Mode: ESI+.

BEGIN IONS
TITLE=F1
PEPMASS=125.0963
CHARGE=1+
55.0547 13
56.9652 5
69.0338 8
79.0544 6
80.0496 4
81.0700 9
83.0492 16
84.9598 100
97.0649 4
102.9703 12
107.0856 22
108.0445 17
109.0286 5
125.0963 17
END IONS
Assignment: Likely formula C8H12O ([M+H]+, ion C8H13O+). Much of the strong signal is not assigned to this ion. Observed at 1.1 min.

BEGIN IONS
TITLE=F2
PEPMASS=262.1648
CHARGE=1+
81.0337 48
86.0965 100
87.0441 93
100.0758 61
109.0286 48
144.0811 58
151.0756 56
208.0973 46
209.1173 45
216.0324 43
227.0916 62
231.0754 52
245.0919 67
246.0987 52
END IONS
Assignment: Composition C12H24NO5+; not identified further. This scan alone may not settle the call. Confidence 0.98. Observed at 1.2 min.
Fragment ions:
  209.1173 = C12H17O3+ (2 H2O + NH3 lost)
  151.0756 = C9H11O2+
  109.0286 = C6H5O2+
  87.0441 = C4H7O2+
  81.0337 = C5H5O+

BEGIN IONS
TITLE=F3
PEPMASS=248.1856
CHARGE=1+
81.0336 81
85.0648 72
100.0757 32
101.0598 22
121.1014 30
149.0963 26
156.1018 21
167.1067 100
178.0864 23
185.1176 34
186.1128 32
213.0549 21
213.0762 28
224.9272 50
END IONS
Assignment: Ion formula probably C12H26NO4+. Confidence 0.82. Observed at 1.1 min.
Fragment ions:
  186.1128 = C9H16NO3+ (C3H10O lost)
  185.1176 = C10H17O3+ (C2H9NO lost)
  167.1067 = C10H15O2+ (C2H11NO2 lost)
  149.0963 = C10H13O+ (C2H13NO3 lost)
  121.1014 = C9H13+
  101.0598 = C5H9O2+
  85.0648 = C5H9O+
  81.0336 = C5H5O+

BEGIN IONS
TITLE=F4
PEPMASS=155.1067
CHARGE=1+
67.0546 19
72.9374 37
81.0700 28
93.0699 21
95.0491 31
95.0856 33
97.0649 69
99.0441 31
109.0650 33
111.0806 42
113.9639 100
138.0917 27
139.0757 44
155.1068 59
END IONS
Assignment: Likely formula C9H14O2 ([M+H]+, ion C9H15O2+). Confidence 0.96. Observed at 1.0 min.
Fragment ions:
  155.1068 = precursor
  139.0757 = C8H11O2+ (CH4 lost)
  111.0806 = C7H11O+ (C2H4O lost)
  109.0650 = C7H9O+ (C2H6O lost)
  99.0441 = C5H7O2+ (C4H8 lost)
  97.0649 = C6H9O+ (C3H6O lost)
  95.0856 = C7H11+ (C2H4O2 lost)
  95.0491 = C6H7O+ (C3H8O lost)
  93.0699 = C7H9+ (C2H6O2 lost)
  81.0700 = C6H9+ (C3H6O2 lost)
  67.0546 = C5H7+ (C4H8O2 lost)
Structure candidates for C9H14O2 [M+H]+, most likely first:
  4-methyloct-3-ene-2,7-dione, CC(=O)C=C(C)CCC(C)=O 0.06
  3-methyloct-3-ene-2,7-dione, CC(=O)CCC=C(C)C(C)=O 0.06
  none of these 0.88

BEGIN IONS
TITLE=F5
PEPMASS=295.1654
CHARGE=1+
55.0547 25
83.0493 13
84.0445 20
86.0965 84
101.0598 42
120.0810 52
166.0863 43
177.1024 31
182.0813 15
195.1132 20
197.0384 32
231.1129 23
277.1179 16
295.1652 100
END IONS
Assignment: Tentatively H-Leu-Tyr-OH, CC(C)CC(N)C(=O)NC(Cc1ccc(O)cc1)C(=O)O or a related isomer (C15H22N2O4, [M+H]+). Likely class: Carboxylic acids and derivatives. This scan alone may not settle the call. Confidence 0.64. Observed at 1.2 min.
Fragment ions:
  295.1652 = precursor
  231.1129 = C13H15N2O2+ (C2H8O2 lost)
  195.1132 = C10H15N2O2+
  182.0813 = C9H12NO3+
  177.1024 = C10H13N2O+
  166.0863 = C9H12NO2+
  120.0810 = C8H10N+
  101.0598 = C5H9O2+
  86.0965 = C5H12N+
  84.0445 = C4H6NO+
  83.0493 = C5H7O+
  55.0547 = C4H7+
Structure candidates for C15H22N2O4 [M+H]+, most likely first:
  Ile-Tyr, CCC(C)C(N)C(=O)NC(Cc1ccc(O)cc1)C(=O)O 0.06
  H-Leu-Tyr-OH, CC(C)CC(N)C(=O)NC(Cc1ccc(O)cc1)C(=O)O 0.04
  none of these 0.90

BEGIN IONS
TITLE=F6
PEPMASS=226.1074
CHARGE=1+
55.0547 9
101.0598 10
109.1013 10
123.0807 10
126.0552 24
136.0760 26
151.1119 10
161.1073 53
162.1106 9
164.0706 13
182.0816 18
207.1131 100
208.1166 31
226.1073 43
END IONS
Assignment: Composition C11H16NO4+; not identified further. This scan alone may not settle the call. Much of the strong signal is not assigned to this ion. Observed at 1.1 min.

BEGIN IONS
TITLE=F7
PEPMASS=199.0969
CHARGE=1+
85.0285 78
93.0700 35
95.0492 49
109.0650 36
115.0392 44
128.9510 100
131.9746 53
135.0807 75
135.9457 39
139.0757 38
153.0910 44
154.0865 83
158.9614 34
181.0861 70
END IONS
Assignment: Mass differences fit H2O to 181.0861, CH2O2 to 153.0910, C2H4O2 to 139.0757, CH2O2 + H2O to 135.0807. By mass alone: 154.0865 C8H12NO2+, 139.0757 C8H11O2+, 135.0807 C9H11O+, 115.0392 C5H7O3+, 109.0650 C7H9O+, 95.0492 C6H7O+, 93.0700 C7H9+, 85.0285 C4H5O2+. Observed at 1.2 min.

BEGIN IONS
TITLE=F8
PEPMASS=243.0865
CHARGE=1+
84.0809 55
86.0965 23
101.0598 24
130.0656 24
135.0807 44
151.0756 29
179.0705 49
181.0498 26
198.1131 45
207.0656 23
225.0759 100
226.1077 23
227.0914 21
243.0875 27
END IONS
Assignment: Mass differences fit H2O to 225.0759, 2 H2O to 207.0656, CH2O2 + H2O to 179.0705. By mass alone: 151.0756 C9H11O2+, 135.0807 C9H11O+, 130.0656 C9H8N+, 101.0598 C5H9O2+, 84.0809 C5H10N+. Observed at 1.2 min.

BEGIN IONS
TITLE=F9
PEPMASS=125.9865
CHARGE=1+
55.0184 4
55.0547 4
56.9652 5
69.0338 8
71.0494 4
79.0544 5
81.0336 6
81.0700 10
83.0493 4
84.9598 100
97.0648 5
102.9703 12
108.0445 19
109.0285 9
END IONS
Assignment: Likely calcium adduct ion: CaC3H4NO2+. Confidence 0.65. Observed at 1.2 min.

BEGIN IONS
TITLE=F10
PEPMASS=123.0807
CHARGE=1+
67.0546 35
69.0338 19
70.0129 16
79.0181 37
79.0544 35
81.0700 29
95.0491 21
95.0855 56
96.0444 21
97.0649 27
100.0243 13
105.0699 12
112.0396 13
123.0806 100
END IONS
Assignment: Likely formula C8H10O ([M+H]+, ion C8H11O+). Confidence 0.80. Observed at 1.2 min.
Fragment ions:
  123.0806 = precursor
  105.0699 = C8H9+ (H2O lost)
  97.0649 = C6H9O+ (C2H2 lost)
  95.0855 = C7H11+ (CO lost)
  95.0491 = C6H7O+ (C2H4 lost)
  81.0700 = C6H9+ (C2H2O lost)
  79.0544 = C6H7+ (C2H4O lost)
  79.0181 = C5H3O+ (C3H8 lost)
  69.0338 = C4H5O+ (C4H6 lost)
  67.0546 = C5H7+ (C3H4O lost)
Structure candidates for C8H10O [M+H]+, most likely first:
  1-Phenylethanol, CC(O)c1ccccc1 0.12
  2-Phenylethanol, OCCc1ccccc1 0.05
  2-Methylbenzyl alcohol, Cc1ccccc1CO 0.05
  none of these 0.78

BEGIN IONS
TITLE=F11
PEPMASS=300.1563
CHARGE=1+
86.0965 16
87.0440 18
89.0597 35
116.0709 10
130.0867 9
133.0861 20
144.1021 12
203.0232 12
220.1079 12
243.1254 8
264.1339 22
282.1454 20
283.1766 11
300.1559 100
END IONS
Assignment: Ion formula probably C13H22N3O5+. This scan alone may not settle the call. Confidence 0.58. Observed at 1.0 min.
Fragment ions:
  300.1559 = precursor
  282.1454 = C13H20N3O4+ (H2O lost)
  264.1339 = C13H18N3O3+ (2 H2O lost)
  220.1079 = C11H14N3O2+ (C2H8O3 lost)
  144.1021 = C7H14NO2+
  133.0861 = C6H13O3+
  130.0867 = C6H12NO2+
  116.0709 = C5H10NO2+
  89.0597 = C4H9O2+
  87.0440 = C4H7O2+
  86.0965 = C5H12N+

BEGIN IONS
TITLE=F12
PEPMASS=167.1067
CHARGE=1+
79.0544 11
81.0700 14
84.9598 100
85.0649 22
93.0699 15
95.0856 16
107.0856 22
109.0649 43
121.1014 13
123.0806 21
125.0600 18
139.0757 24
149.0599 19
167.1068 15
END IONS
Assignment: Likely formula C10H14O2 ([M+H]+, ion C10H15O2+). Confidence 0.80. Observed at 1.2 min.
Fragment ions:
  167.1068 = precursor
  139.0757 = C8H11O2+ (C2H4 lost)
  125.0600 = C7H9O2+ (C3H6 lost)
  123.0806 = C8H11O+ (C2H4O lost)
  121.1014 = C9H13+ (CH2O2 lost)
  109.0649 = C7H9O+ (C3H6O lost)
  107.0856 = C8H11+ (C2H4O2 lost)
  95.0856 = C7H11+ (C3H4O2 lost)
  93.0699 = C7H9+ (C3H6O2 lost)
  85.0649 = C5H9O+ (C5H6O lost)
  81.0700 = C6H9+ (C4H6O2 lost)
  79.0544 = C6H7+ (C4H8O2 lost)

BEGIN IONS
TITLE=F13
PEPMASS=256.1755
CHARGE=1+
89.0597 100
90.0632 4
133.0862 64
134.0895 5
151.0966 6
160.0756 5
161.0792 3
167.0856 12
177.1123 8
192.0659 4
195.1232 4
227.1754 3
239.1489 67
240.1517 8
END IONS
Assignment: Likely pentaethylene glycol, OCCOCCOCCOCCOCCO (C10H22O6, [M+NH4]+). Likely class: Organooxygen compounds. Confidence 0.89. Observed at 1.1 min.
Fragment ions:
  239.1489 = C10H23O6+ (NH3 lost)
  177.1123 = C8H17O4+ (piece *CCOCCOCCOCCO)
  151.0966 = C6H15O4+ (piece *OCCOCCOCCO)
  133.0862 = C6H13O3+ (piece *CCOCCOCCO)
  89.0597 = C4H9O2+ (piece *CCOCCO)
Structure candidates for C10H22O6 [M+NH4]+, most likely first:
  pentaethylene glycol, OCCOCCOCCOCCOCCO 0.89
  none of these 0.11

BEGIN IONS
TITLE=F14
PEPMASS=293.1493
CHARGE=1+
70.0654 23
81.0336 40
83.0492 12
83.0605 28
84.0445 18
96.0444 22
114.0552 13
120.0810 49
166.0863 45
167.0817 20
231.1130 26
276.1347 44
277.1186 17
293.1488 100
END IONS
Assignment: Ion formula probably C15H21N2O4+. Another ion of the same compound would help confirm this. Confidence 0.70. Observed at 1.0 min.
Fragment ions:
  293.1488 = precursor
  277.1186 = C14H17N2O4+ (CH4 lost)
  231.1130 = C13H15N2O2+ (C2H6O2 lost)
  167.0817 = C8H11N2O2+
  166.0863 = C9H12NO2+
  120.0810 = C8H10N+
  114.0552 = C5H8NO2+
  96.0444 = C5H6NO+
  84.0445 = C4H6NO+
  83.0605 = C4H7N2+
  83.0492 = C5H7O+
  81.0336 = C5H5O+
  70.0654 = C4H8N+

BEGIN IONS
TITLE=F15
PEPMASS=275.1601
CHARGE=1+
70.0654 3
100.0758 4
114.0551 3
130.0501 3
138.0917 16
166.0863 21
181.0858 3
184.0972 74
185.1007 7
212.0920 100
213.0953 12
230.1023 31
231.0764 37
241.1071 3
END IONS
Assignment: Ion formula probably C12H23N2O5+. Confidence 0.86. Observed at 1.0 min.
Fragment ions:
  230.1023 = C10H16NO5+ (C2H7N lost)
  212.0920 = C10H14NO4+ (C2H9NO lost)
  184.0972 = C9H14NO3+ (C3H9NO2 lost)
  166.0863 = C9H12NO2+
  138.0917 = C8H12NO+
  100.0758 = C5H10NO+

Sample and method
Sample origin: Homo sapiens
Acquired on: Q Exactive
Study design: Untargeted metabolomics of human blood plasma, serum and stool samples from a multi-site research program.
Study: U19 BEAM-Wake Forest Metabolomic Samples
Keywords: Serum, Plasma, Fecal
